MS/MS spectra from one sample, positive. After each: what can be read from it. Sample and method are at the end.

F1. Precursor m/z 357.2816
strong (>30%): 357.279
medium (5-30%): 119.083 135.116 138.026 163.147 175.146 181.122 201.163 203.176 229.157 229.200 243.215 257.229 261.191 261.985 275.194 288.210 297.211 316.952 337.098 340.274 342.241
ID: Best ion formula, uncertain: C24H37O2+. This scan alone may not settle the call. Observed at 226 s.

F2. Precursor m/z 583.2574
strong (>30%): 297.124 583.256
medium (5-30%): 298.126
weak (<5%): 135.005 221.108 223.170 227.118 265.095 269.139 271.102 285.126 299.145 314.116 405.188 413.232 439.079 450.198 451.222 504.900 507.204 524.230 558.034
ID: Best ion formula, uncertain: C33H35N4O6+. Observed at 224 s.
Ranked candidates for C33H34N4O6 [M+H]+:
  C=CC1=C(C)C(=O)NC1=Cc1[nH]c(Cc2[nH]c3c(c2CCC(=O)O)C(C)C2=C(C=C)C(=O)NC2=C3)c(CCC(=O)O)c1C, p=0.21
  not listed, p=0.79
Assigned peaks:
  135.005 C2H3N2O5+
  221.108 C15H13N2+
  223.170 C14H23O2+
  227.118 C14H15N2O+
  271.102 C10H15N4O5+
  297.124 C17H17N2O3+
  299.145 C22H19O+
  507.204 C30H27N4O4+
  583.256 C33H35N4O6+ (precursor)

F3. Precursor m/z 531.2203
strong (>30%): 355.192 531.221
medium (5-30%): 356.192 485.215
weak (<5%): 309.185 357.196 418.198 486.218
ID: C26H36NaO10+; most likely C26H36O10 as [M+Na]+. No structure assigned. Observed at 229 s.
Assigned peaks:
  485.215 C25H34NaO8+
  531.221 C26H36NaO10+ (precursor)

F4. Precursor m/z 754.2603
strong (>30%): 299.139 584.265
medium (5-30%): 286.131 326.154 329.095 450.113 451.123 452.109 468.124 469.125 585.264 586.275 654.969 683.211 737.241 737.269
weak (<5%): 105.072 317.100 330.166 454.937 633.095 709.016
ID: Formula candidates: C31H49NO18P+ 0.16. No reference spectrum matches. Observed at 235 s.

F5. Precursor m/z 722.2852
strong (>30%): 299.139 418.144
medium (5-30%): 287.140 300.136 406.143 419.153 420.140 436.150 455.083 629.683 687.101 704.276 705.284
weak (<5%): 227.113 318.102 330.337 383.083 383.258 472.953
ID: Losses from the precursor: H2O to 704.276. Formula candidates: C31H48NO18+ 0.50; C38H44NO13+ 0.42. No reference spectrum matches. Observed at 231 s.

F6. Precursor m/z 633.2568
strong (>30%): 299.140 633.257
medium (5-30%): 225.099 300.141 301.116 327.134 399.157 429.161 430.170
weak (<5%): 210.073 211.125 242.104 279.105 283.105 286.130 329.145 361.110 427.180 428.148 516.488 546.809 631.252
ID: Best ion formula, uncertain: C33H37N4O9+. The call may need more than this one scan. Observed at 222 s.
Assigned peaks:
  210.073 C5H12N3O6+
  211.125 C14H15N2+
  242.104 C11H16NO5+
  279.105 C11H19O8+
  286.130 C13H20NO6+
  329.145 C13H21N4O6+

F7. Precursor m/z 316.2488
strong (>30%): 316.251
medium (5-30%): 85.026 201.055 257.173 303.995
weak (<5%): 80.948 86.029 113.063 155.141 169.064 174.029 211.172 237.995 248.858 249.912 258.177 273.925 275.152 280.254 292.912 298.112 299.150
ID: The ion is C17H34NO4+. Observed at 210 s.

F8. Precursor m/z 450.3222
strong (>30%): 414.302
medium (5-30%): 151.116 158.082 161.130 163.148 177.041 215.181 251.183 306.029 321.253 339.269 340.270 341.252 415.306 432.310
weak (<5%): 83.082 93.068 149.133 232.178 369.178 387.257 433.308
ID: C26H44NO5+; most likely C26H43NO5 as [M+H]+. No structure assigned. Observed at 223 s.
Ranked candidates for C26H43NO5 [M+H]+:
  glycodeoxycholic acid, CC(CCC(=O)NCC(=O)O)C1CCC2C3CCC4CC(O)CCC4(C)C3CC(O)C12C, p=0.30
  Glycohyodeoxycholic acid, CC(CCC(=O)NCC(=O)O)C1CCC2C3CC(O)C4CC(O)CCC4(C)C3CCC12C, p=0.05
  CC(CCC(=O)NCC(=O)O)C1CCC2C3C(O)CC4C(O)CCCC4(C)C3CCC12C, p=0.04
  not listed, p=0.61
Assigned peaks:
  93.068 C7H9+
  149.133 C11H17+
  158.082 C7H12NO3+
  163.148 C12H19+
  215.181 C16H23+
  251.183 C12H27O5+
  339.269 C24H35O+
  387.257 C24H35O4+
  414.302 C26H40NO3+
  432.310 C26H42NO4+

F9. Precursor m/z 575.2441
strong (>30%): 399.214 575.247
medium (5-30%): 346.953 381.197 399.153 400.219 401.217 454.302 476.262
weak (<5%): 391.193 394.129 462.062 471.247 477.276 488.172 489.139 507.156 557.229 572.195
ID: Best ion formula, uncertain: C28H40NaO11+. This scan alone may not settle the call. Observed at 208 s.
Assigned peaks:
  399.214 C22H32NaO5+
  489.139 C22H26NaO11+
  575.247 C28H40NaO11+ (precursor)

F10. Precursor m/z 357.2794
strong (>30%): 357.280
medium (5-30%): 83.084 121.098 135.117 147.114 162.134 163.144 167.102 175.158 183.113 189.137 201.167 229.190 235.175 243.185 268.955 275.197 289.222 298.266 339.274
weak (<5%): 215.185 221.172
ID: Best ion formula, uncertain: C24H37O2+. This scan alone may not settle the call. Observed at 235 s.

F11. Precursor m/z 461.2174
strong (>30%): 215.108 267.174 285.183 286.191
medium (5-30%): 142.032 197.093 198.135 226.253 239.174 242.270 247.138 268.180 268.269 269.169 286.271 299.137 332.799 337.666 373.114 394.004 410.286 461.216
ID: Best ion formula, uncertain: C25H33O8+. Observed at 218 s.
Assigned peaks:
  215.108 C14H15O2+
  267.174 C19H23O+
  285.183 C19H25O2+
  461.216 C25H33O8+ (precursor)

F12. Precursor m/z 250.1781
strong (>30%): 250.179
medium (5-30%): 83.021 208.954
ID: Best ion formula, uncertain: C15H24NO2+. This scan alone may not settle the call. Observed at 217 s.

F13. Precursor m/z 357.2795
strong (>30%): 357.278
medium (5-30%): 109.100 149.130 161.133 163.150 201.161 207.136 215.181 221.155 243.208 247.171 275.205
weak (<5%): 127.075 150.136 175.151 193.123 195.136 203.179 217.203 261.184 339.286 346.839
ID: Best ion formula, uncertain: C24H37O2+. Observed at 245 s.
Assigned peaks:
  109.100 C8H13+
  127.075 C7H11O2+
  161.133 C12H17+
  193.123 C12H17O2+
  195.136 C12H19O2+
  203.179 C15H23+
  207.136 C13H19O2+
  215.181 C16H23+
  221.155 C14H21O2+
  243.208 C18H27+
  247.171 C16H23O2+
  261.184 C17H25O2+
  357.278 C24H37O2+ (precursor)

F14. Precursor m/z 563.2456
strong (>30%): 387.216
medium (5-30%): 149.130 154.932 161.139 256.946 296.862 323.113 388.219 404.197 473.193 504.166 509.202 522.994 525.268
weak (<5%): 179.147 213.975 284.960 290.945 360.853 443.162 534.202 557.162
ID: Best ion formula, uncertain: C27H40NaO11+. This scan alone may not settle the call. Observed at 211 s.

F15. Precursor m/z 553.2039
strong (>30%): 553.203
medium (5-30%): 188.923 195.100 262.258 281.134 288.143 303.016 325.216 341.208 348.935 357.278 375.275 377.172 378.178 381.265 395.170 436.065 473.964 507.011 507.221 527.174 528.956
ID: Best ion formula, uncertain: C28H34NaO10+. Observed at 228 s.

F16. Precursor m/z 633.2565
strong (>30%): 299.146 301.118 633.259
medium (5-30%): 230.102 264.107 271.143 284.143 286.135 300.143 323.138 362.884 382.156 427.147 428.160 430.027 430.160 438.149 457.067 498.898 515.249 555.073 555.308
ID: Best ion formula, uncertain: C33H37N4O9+. The call may need more than this one scan. Observed at 223 s.
Assigned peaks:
  230.102 C10H16NO5+
  264.107 C10H18NO7+
  286.135 C19H16N3+
  301.118 C16H17N2O4+
  430.160 C21H24N3O7+
  633.259 C33H37N4O9+ (precursor)

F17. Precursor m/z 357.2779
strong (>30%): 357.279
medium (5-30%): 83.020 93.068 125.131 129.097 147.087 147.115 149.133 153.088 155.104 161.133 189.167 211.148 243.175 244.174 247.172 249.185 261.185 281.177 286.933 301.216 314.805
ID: Best ion formula, uncertain: C24H37O2+. This scan alone may not settle the call. Observed at 225 s.

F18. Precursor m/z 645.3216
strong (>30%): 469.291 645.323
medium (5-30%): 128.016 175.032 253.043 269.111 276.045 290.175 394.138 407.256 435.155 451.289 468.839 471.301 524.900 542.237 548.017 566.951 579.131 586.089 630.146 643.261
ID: Best ion formula, uncertain: C33H50NaO11+. This scan alone may not settle the call. Observed at 237 s.

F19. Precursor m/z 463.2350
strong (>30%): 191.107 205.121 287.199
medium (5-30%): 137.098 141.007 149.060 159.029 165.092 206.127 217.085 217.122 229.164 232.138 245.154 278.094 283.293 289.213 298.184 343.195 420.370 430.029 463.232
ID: Best ion formula, uncertain: C25H35O8+. This scan alone may not settle the call. Observed at 243 s.
Assigned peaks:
  149.060 C9H9O2+
  159.029 C6H7O5+
  165.092 C10H13O2+
  191.107 C12H15O2+
  205.121 C13H17O2+
  217.085 C13H13O3+
  217.122 C14H17O2+
  245.154 C16H21O2+
  287.199 C19H27O2+
  289.213 C19H29O2+
  463.232 C25H35O8+ (precursor)

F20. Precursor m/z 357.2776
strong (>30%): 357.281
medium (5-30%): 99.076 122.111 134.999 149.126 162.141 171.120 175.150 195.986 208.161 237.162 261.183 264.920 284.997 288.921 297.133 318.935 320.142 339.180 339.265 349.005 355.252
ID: Best ion formula, uncertain: C24H37O2+. This scan alone may not settle the call. Observed at 235 s.

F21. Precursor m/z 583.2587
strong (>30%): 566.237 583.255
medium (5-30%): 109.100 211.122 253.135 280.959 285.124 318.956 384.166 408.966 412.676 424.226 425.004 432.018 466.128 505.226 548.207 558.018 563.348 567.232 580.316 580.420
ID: Best ion formula, uncertain: C33H35N4O6+. This scan alone may not settle the call. Observed at 238 s.

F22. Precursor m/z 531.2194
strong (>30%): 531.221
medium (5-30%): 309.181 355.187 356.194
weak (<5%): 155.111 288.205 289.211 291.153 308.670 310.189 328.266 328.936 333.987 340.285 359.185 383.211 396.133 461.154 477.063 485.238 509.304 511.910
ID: The ion is C26H36NaO10+. This scan alone may not settle the call. Observed at 229 s.
Assigned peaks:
  289.211 C17H30NaO2+
  309.181 C19H26NaO2+
  355.187 C20H28NaO4+
  383.211 C20H31O7+
  531.221 C26H36NaO10+ (precursor)

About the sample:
Sample origin: Homo sapiens
Acquired on: maXis
Preparation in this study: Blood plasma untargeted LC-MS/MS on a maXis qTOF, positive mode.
Sample metadata: method: LC-MS/MS positive mode maXis; treatment: probe drugs (omeprazole, dextromethorphan, caffeine, midazolam); material: blood plasma; clinical group: before antibiotics; time: 060 min after dosing
Data set: INN - Drug Metabolism Blood
